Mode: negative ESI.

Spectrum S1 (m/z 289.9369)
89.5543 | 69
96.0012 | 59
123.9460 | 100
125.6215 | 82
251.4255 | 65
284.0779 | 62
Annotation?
Likely inorganic or metal-containing ion. A better scan would help confirm this. RT 195 s. Collision energy 57.

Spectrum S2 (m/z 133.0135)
50.7466 | 29
51.2508 | 25
71.0129 | 97 C3H3O2- loss of CH2O3
75.1625 | 30
83.1899 | 27
89.2934 | 30
115.0029 | 100 C4H3O4- loss of H2O
Annotation?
Ion formula C4H5O5-; adduct and structure open. RT 186 s. Collision energy 57.

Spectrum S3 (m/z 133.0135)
54.7355 | 26
56.7171 | 22
71.0128 | 54 C3H3O2- loss of CH2O3
85.4919 | 28
115.0028 | 100 C4H3O4- loss of H2O
What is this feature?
Ion formula C4H5O5-; adduct and structure open. RT 190 s. Collision energy 57.

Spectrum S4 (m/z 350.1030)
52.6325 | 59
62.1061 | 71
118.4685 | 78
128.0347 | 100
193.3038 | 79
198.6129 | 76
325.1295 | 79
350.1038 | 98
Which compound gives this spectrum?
Tentative composition C20H16NO5-. A better scan would help confirm this. Much of the strong signal is not assigned to this ion. RT 187 s. Collision energy 57.

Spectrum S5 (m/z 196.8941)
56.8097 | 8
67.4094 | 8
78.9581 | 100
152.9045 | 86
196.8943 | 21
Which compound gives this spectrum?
Likely inorganic or metal-containing ion. A better scan would help confirm this. RT 191 s. Collision energy 57.

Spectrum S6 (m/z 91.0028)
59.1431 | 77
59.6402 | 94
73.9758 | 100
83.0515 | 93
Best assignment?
Tentative composition C2H3O4-. May be an in-source fragment. Much of the strong signal is not assigned to this ion. RT 188 s. Collision energy 57.

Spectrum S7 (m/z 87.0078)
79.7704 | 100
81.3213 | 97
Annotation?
Tentative composition C3H3O3-. This ion alone may not settle the call. Much of the strong signal is not assigned to this ion. RT 192 s. Collision energy 57.

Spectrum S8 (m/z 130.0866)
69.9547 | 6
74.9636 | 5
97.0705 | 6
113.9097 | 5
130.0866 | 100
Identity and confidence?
Tentative composition C6H12NO2-. RT 193 s. Collision energy 57.

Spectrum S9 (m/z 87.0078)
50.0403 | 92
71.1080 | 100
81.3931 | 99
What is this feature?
Tentative composition C3H3O3-. This ion alone may not settle the call. Much of the strong signal is not assigned to this ion. RT 187 s. Collision energy 57.

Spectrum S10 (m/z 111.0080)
67.0180 | 30 C4H3O- loss of CO2
88.6247 | 21
111.0079 | 100 precursor
What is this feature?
C5H3O3-; most likely C5H4O3 as [M-H]-. No structure assigned. A better scan would help confirm this. RT 193 s. Collision energy 57.
Possible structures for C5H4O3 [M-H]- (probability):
  3-Furoic acid, O=C(O)c1ccoc1, p=0.29
  2-Furoic acid, O=C(O)c1ccco1, p=0.06
  4-hydroxy-5-methylidenefuran-2-one, C=C1OC(=O)C=C1O, p=0.03
  Itaconic anhydride, C=C1CC(=O)OC1=O, p=0.03
  other, p=0.59

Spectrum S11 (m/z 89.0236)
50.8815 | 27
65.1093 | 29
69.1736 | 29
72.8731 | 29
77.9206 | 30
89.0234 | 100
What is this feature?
Ion formula C3H5O3-; adduct and structure open. May be an in-source fragment. Much of the strong signal is not assigned to this ion. RT 188 s. Collision energy 57.

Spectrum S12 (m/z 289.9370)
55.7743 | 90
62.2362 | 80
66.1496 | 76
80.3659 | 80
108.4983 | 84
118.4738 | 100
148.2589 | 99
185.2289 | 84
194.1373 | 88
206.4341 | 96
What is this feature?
Likely inorganic or metal-containing ion. A better scan would help confirm this. RT 191 s. Collision energy 57.

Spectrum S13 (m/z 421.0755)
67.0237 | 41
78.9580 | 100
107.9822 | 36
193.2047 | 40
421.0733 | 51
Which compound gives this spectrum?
Ion formula C12H22O14P-; adduct and structure open. A better scan would help confirm this. RT 186 s. Collision energy 57.

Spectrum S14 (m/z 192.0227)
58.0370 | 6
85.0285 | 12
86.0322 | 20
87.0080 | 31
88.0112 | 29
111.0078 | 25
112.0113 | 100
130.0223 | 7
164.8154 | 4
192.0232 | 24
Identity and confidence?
Ion formula C6H7O7-; adduct and structure open. The selected precursor is its M+1 isotope peak. RT 188 s. Collision energy 57.

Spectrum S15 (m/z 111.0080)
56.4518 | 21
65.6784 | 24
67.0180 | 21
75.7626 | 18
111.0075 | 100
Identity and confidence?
Ion formula C5H3O3-; adduct and structure open. A better scan would help confirm this. RT 188 s. Collision energy 57.

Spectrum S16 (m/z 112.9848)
68.9948 | 100 CF3- loss of CO2
112.9850 | 4 precursor
Identity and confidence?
[M-H]- of C2HF3O2, probably Trifluoroacetic acid, O=C(O)C(F)(F)F. Class: Carboxylic acids and derivatives. RT 192 s. Collision energy 57.
Possible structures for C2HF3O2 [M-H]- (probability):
  Trifluoroacetic acid, O=C(O)C(F)(F)F, p=0.81
  other, p=0.19

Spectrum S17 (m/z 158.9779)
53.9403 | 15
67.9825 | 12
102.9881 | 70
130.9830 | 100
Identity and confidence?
Likely magnesium adduct ion: MgC3H3O6-. A better scan would help confirm this. RT 189 s. Collision energy 57.

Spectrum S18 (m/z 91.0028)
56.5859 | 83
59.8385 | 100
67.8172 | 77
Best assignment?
Tentative composition C2H3O4-. May be an in-source fragment. Much of the strong signal is not assigned to this ion. RT 192 s. Collision energy 57.

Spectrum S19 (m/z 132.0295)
80.9726 | 30
80.9781 | 29
88.0395 | 100 C3H6NO2- loss of CO2
107.5748 | 34
Which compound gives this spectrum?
C4H6NO4-; most likely C4H7NO4 as [M-H]-. No structure assigned. RT 187 s. Collision energy 57.
Possible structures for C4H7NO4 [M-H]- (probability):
  Aspartic acid, NC(CC(=O)O)C(=O)O, p=0.36
  Iminodiacetic acid, O=C(O)CNCC(=O)O, p=0.05
  other, p=0.59

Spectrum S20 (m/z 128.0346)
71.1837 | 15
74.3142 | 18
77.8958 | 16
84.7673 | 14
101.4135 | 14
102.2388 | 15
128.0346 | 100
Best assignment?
Tentative composition C5H6NO3-. A better scan would help confirm this. RT 189 s. Collision energy 57.

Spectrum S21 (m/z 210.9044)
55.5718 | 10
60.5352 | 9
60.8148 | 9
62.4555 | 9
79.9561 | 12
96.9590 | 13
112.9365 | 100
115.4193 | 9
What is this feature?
Likely inorganic or metal-containing ion. RT 185 s. Collision energy 57.

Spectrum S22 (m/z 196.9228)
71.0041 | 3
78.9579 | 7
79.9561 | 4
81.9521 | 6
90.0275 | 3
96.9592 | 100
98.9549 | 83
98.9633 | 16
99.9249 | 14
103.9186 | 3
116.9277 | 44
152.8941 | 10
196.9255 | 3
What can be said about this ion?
Likely inorganic or metal-containing ion. RT 185 s. Collision energy 57.

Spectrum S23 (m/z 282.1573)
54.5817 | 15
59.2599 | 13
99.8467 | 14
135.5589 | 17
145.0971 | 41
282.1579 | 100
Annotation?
Ion formula C12H20N5O3-; adduct and structure open. A better scan would help confirm this. RT 185 s. Collision energy 57.

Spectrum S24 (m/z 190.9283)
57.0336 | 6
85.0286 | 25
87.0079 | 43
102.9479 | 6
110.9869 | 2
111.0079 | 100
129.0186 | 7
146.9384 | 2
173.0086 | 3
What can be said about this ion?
Likely inorganic or metal-containing ion. A better scan would help confirm this. The spectrum may be mixed. RT 190 s. Collision energy 57.

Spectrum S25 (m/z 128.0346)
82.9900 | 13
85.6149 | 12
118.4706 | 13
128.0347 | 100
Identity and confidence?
Ion formula C5H6NO3-; adduct and structure open. A better scan would help confirm this. RT 193 s. Collision energy 57.

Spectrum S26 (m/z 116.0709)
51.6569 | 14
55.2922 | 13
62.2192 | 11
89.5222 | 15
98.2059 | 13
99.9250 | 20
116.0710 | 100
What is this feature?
Ion formula C5H10NO2-; adduct and structure open. A better scan would help confirm this. RT 194 s. Collision energy 57.

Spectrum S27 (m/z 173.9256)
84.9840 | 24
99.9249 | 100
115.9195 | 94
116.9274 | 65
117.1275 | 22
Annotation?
Likely metal adduct ion. RT 186 s. Collision energy 57.

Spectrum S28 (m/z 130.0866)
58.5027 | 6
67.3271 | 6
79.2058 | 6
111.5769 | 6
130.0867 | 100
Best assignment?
Tentative composition C6H12NO2-. A better scan would help confirm this. RT 189 s. Collision energy 57.

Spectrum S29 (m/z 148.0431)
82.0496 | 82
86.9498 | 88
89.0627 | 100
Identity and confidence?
Tentative composition C5H10NO2S-. Much of the strong signal is not assigned to this ion. RT 194 s. Collision energy 57.

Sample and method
MS platform: Thermo Q Exactive HF hybrid Orbitrap
Study design: Brain Heart Infusion bacterial growth medium was spiked with individual drugs to test whether drugs remain intact. These medium-only samples were compared with drug-treated stool-derived communities from another study. Each drug was run in positive and negative HILIC mode.
Dose: 20 µM
Run type: medium control
Material: bacterial growth medium
Medium: Brain Heart Infusion
Treatment: vehicle (DMSO)
Data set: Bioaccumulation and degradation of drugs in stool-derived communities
